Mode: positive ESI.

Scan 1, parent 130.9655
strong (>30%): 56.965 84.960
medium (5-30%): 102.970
Reads as inorganic or metal-containing ion. Observed at 69 s.

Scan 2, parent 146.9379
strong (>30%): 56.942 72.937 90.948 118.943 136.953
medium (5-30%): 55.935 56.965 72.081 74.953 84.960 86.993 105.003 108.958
Reads as inorganic or metal-containing ion. Observed at 69 s.

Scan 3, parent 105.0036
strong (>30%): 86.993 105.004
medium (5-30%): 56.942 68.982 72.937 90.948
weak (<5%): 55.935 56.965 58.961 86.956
Likely magnesium adduct ion: MgCH5O4+. A better scan would help confirm this. Observed at 69 s.

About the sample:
Sample origin: Mus musculus
Instrument: Orbitrap ID-X
Preparation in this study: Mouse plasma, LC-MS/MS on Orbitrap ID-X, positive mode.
Treatment: Bothrops atrox venom
Time: 6 h
Method: positive mode, Orbitrap ID-X
Material: plasma
Data set: Snake Metabolomics bothrops Daboia
Repository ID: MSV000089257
